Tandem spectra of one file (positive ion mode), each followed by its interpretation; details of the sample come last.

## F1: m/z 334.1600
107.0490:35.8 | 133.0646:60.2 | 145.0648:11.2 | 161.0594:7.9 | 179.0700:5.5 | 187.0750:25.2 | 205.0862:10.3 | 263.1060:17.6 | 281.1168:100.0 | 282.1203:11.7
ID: Reads as metal adduct ion. (p = 0.56). It comes off at 3.3 min.

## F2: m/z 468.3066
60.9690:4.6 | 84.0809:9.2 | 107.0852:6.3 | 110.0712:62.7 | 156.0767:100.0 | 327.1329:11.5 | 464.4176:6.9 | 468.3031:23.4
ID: Ion formula probably C24H42N3O6+. This scan alone may not settle the call. (p = 0.81). It comes off at 3.4 min.

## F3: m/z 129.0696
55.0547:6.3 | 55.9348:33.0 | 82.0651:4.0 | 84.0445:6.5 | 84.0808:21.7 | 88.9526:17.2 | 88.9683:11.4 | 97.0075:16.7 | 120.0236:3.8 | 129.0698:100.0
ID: By mass alone: 55.0547 C4H7+. It comes off at 3.4 min.

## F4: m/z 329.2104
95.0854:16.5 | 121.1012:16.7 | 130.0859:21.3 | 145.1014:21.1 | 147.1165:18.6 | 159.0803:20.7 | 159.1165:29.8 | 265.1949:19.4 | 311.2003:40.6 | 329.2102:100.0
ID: Losses from the precursor: H2O to 311.2003, CH2O2 + H2O to 265.1949. By mass alone: 159.1165 C12H15+, 147.1165 C11H15+, 145.1014 C11H13+, 121.1012 C9H13+, 95.0854 C7H11+. It comes off at 3.4 min.

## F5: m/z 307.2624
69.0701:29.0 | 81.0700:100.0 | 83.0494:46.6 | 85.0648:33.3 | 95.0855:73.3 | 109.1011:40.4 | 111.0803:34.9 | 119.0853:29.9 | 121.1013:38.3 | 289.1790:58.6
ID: By mass alone: 121.1013 C9H13+, 119.0853 C9H11+, 111.0803 C7H11O+, 109.1011 C8H13+, 95.0855 C7H11+, 85.0648 C5H9O+, 83.0494 C5H7O+, 81.0700 C6H9+. It comes off at 3.4 min.

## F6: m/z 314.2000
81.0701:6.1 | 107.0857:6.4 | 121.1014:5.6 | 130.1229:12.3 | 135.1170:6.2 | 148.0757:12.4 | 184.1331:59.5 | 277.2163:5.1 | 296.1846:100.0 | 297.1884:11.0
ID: By mass alone: 135.1170 C10H15+, 130.1229 C7H16NO+, 121.1014 C9H13+, 107.0857 C8H11+, 81.0701 C6H9+. It comes off at 3.5 min.

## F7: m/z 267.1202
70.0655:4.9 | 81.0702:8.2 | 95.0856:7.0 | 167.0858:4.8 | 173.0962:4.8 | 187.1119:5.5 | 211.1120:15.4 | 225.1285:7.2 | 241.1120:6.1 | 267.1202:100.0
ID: By mass alone: 95.0856 C7H11+, 81.0702 C6H9+, 70.0655 C4H8N+. Often a marker: 70.0655 (proline immonium); isomers are possible. It comes off at 3.3 min.

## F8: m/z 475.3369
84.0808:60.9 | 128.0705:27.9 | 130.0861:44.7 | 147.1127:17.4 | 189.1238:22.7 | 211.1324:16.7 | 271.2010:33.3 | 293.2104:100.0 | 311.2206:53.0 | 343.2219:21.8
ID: Fragments: 311.2206 C18H31O4+, 84.0808 C5H10N+. Ion formula probably C24H47N2O7+. (p = 0.59). It comes off at 3.4 min.

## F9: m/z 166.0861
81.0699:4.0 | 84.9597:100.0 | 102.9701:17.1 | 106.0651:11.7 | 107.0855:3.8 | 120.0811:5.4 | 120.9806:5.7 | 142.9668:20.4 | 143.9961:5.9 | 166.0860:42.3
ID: Peaks explained: 120.0811 C8H10N+, 106.0651 C7H8N+. Likely formula C9H11NO2 ([M+H]+, ion C9H12NO2+). Some main peaks are unassigned, so the spectrum may be mixed. It comes off at 3.5 min.

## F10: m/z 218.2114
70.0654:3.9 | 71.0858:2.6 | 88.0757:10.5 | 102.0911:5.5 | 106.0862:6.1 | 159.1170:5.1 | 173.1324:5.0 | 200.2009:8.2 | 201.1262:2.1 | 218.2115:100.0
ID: Main product ions: 200.2009 C12H26NO+, 106.0862 C4H12NO2+, 102.0911 C5H12NO+, 88.0757 C4H10NO+, 71.0858 C5H11+, 70.0654 C4H8N+. Likely formula C12H27NO2 ([M+H]+, ion C12H28NO2+). (p = 0.87). It comes off at 3.4 min.
Candidates, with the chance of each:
2-[2-hydroxyethyl(octyl)amino]ethanol, CCCCCCCCN(CCO)CCO as [M+H]+: 35%
Dodecanoic acid, CCCCCCCCCCCC(=O)O as [M+NH4]+: 31%
not listed: 34%

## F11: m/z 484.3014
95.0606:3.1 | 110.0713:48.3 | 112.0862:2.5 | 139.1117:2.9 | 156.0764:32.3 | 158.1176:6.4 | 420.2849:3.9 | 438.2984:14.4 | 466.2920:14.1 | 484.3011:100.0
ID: Likely formula C24H41N3O7 ([M+H]+, ion C24H42N3O7+). Class: Carboxylic acids and derivatives. This scan alone may not settle the call. (p = 0.77). It comes off at 3.5 min.

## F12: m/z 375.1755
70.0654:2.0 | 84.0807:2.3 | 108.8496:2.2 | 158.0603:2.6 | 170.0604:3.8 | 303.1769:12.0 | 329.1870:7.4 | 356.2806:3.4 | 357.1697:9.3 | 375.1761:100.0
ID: By mass alone: 84.0807 C5H10N+, 70.0654 C4H8N+. Often a marker: 84.0807 (lysine or pipecolate immonium), 70.0654 (proline immonium); isomers are possible. It comes off at 3.3 min.

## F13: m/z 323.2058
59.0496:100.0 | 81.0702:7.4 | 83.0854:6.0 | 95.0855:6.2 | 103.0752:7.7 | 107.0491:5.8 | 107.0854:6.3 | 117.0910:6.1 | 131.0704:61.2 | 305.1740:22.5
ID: Likely formula C15H30O7 ([M+H]+, ion C15H31O7+). This ion alone may not settle the call. (p = 0.76). It comes off at 3.5 min.

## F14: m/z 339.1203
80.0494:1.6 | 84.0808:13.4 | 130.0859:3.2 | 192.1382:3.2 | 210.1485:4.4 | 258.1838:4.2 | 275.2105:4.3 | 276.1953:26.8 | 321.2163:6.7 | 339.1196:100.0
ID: By mass alone: 84.0808 C5H10N+, 80.0494 C5H6N+. Often a marker: 84.0808 (lysine or pipecolate immonium); isomers are possible. It comes off at 3.3 min.

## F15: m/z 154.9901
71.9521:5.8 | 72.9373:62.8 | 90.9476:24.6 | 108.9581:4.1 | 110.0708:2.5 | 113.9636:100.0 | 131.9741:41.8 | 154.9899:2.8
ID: Reads as inorganic or metal-containing ion. (p = 0.80). It comes off at 3.3 min.

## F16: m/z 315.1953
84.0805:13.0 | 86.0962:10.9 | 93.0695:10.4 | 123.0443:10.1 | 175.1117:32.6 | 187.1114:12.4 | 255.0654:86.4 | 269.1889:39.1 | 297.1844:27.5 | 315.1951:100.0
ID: Losses from the precursor: H2O to 297.1844, CH2O2 to 269.1889. By mass alone: 123.0443 C7H7O2+, 93.0695 C7H9+, 86.0962 C5H12N+, 84.0805 C5H10N+. Often a marker: 84.0805 (lysine or pipecolate immonium); isomers are possible. It comes off at 3.2 min.

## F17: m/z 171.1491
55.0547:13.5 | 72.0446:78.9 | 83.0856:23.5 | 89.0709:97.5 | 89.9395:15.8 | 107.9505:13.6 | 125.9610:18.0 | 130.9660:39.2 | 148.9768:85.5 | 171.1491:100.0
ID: Main product ions: 89.0709 C3H9N2O+, 72.0446 C3H6NO+. Tentatively 3-Cyclohexyl-1,1-dimethylurea, CN(C)C(=O)NC1CCCCC1 (C9H18N2O, [M+H]+). (p = 0.59). It comes off at 3.3 min.
Candidates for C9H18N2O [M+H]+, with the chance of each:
3-Cyclohexyl-1,1-dimethylurea, CN(C)C(=O)NC1CCCCC1: 59%
not listed: 41%

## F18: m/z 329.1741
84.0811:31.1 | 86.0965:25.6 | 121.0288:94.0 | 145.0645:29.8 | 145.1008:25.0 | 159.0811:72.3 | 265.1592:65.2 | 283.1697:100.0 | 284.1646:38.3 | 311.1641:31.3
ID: Losses from the precursor: H2O to 311.1641, CH2O2 to 283.1697, CH2O2 + H2O to 265.1592. By mass alone: 145.1008 C11H13+, 86.0965 C5H12N+, 84.0811 C5H10N+. Often a marker: 86.0965 (leucine or isoleucine immonium), 84.0811 (lysine or pipecolate immonium); isomers are possible. It comes off at 3.4 min.

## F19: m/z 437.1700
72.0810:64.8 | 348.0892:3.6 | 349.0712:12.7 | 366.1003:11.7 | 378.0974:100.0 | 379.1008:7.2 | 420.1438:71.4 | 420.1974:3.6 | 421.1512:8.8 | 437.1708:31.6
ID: Assigned ions: 420.1438 C24H22NO6+, 378.0974 C21H16NO6+. Ion formula probably C24H25N2O6+. (p = 0.82). It comes off at 3.4 min.

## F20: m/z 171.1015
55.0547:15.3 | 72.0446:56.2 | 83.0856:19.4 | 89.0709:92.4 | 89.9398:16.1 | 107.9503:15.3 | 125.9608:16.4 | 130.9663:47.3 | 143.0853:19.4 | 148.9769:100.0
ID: Fragment formulas: 83.0856 C6H11+, 55.0547 C4H7+. Ion formula C9H15O3+; adduct and structure open. Some main peaks are unassigned, so the spectrum may be mixed. It comes off at 3.3 min.

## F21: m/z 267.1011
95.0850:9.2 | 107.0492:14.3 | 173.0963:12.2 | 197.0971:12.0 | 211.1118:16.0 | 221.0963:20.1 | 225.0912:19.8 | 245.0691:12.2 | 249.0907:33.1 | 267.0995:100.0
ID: Losses from the precursor: H2O to 249.0907, C2H2O to 225.0912, CH2O2 to 221.0963. By mass alone: 107.0492 C7H7O+, 95.0850 C7H11+. It comes off at 3.3 min.

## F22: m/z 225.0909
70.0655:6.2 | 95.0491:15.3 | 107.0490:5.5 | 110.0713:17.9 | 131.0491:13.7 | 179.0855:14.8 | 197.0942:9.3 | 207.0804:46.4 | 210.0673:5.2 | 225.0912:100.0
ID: Losses from the precursor: H2O to 207.0804, CH2O2 to 179.0855. By mass alone: 110.0713 C5H8N3+, 107.0490 C7H7O+, 70.0655 C4H8N+. Often a marker: 110.0713 (histidine immonium); isomers are possible. It comes off at 3.3 min.

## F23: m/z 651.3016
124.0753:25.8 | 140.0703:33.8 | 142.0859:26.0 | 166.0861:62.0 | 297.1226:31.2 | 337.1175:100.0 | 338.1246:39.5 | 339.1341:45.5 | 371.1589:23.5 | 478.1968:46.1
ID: Fragment formulas: 478.1968 C26H28N3O6+, 337.1175 C19H17N2O4+, 166.0861 C9H12NO2+. Likely formula C34H42N4O9 ([M+H]+, ion C34H43N4O9+). (p = 0.88). It comes off at 3.4 min.

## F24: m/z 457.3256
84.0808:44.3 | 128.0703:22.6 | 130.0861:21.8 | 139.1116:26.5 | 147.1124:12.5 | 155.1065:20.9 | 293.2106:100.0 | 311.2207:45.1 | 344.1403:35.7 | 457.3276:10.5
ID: Ion formula probably C24H45N2O6+. This scan alone may not settle the call. (p = 0.65). It comes off at 3.4 min.

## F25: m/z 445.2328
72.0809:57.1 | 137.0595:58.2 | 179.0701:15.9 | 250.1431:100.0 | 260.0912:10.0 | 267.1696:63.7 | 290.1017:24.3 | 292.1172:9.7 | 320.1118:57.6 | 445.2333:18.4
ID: Fragments: 267.1696 C14H23N2O3+, 250.1431 C14H20NO3+, 137.0595 C8H9O2+. Likely formula C24H32N2O6 ([M+H]+, ion C24H33N2O6+). Class: Phenols. (p = 0.85). It comes off at 3.4 min.
Candidates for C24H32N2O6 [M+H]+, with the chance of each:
JBIR-94, COc1cc(CCC(=O)NCCCCNC(=O)CCc2ccc(O)c(OC)c2)ccc1O: 48%
not listed: 52%

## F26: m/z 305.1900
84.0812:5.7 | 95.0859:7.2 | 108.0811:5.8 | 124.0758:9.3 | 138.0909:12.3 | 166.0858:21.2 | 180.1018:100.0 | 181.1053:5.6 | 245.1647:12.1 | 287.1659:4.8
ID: By mass alone: 95.0859 C7H11+, 84.0812 C5H10N+. It comes off at 3.4 min.

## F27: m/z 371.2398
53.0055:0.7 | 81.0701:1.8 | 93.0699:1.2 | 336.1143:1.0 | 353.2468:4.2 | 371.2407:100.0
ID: By mass alone: 93.0699 C7H9+, 81.0701 C6H9+. It comes off at 3.5 min.

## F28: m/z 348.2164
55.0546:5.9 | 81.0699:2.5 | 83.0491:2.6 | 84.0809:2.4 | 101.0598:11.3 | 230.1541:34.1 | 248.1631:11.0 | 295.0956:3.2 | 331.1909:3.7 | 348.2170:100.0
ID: Fragment formulas: 230.1541 C15H20NO+, 101.0598 C5H9O2+. Ion formula probably C20H30NO4+. (p = 0.89). It comes off at 3.5 min.
Candidates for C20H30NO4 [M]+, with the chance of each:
O=C(O)CCCCCCCC=Cc1cccc[n+]1CCCCC(=O)O (in silico): 13%
O=C(O)CCCCCCCC=Cc1ccc[n+](CCCCC(=O)O)c1 (in silico): 4%
not listed: 83%

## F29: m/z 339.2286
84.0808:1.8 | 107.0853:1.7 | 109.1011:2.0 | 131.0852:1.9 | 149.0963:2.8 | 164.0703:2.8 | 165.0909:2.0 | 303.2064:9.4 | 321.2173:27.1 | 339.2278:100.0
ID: Tentative formulas, best first: C18H31N2O4+ 0.77. Top candidate: [M+H]+ of C18H30N2O4. Losses from the precursor: H2O to 321.2173. By mass alone: 149.0963 C10H13O+, 131.0852 C10H11+, 109.1011 C8H13+, 107.0853 C8H11+, 84.0808 C5H10N+. It comes off at 3.3 min.

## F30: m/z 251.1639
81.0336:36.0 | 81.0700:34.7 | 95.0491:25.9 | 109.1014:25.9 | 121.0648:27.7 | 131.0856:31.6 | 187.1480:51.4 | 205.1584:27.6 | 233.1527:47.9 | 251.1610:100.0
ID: Losses from the precursor: H2O to 233.1527, CH2O2 to 205.1584, CH2O2 + H2O to 187.1480. By mass alone: 131.0856 C10H11+, 121.0648 C8H9O+, 109.1014 C8H13+, 95.0491 C6H7O+, 81.0700 C6H9+, 81.0336 C5H5O+. It comes off at 3.5 min.

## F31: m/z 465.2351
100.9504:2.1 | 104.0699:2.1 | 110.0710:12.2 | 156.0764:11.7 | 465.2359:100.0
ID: Likely formula C25H34N2O5 ([M+Na]+, ion C25H34N2NaO5+). This ion alone may not settle the call. (p = 0.76). It comes off at 3.3 min.

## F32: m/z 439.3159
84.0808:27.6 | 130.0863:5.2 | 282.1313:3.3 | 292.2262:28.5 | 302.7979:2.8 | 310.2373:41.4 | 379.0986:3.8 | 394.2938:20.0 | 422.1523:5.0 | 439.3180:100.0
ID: Ion formula probably C24H43N2O5+. This scan alone may not settle the call. (p = 0.73). It comes off at 3.4 min.

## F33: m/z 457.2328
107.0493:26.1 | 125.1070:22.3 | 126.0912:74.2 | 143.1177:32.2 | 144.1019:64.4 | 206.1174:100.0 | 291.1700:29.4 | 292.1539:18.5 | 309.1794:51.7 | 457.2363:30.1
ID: Fragments: 309.1794 C16H25N2O4+, 206.1174 C12H16NO2+, 144.1019 C7H14NO2+, 126.0912 C7H12NO+. Ion formula probably C25H33N2O6+. (p = 0.50). It comes off at 3.4 min.
Candidates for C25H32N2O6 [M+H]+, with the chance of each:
O=C(O)CCCN(CCCNC(=O)CCc1ccc(O)cc1)C(=O)CCc1ccc(O)cc1 (in silico): 12%
not listed: 88%

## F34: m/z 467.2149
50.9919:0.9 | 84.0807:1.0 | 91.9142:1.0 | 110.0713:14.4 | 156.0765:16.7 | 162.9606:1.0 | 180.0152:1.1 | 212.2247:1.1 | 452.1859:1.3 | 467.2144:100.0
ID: Tentatively JBIR-94, COc1cc(CCC(=O)NCCCCNC(=O)CCc2ccc(O)c(OC)c2)ccc1O (C24H32N2O6, [M+Na]+). Class: Phenols. This ion alone may not settle the call. (p = 0.56). It comes off at 3.4 min.

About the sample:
Organism or sample type: Mus musculus
Mass spectrometer: Q Exactive
Method: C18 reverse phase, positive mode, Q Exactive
Extract: methanol-water (1:1)
Latitude and longitude as deposited: 42.06 N, 87.67 W
Sleep: ad libitum
Treatment: BBS (control)
Strain: C57BL/6N
Time: surgery
Material: stool
Study: ONR Primary - Stool
Keywords: sleep, GNPS, ONR, Stool, Metabolomics
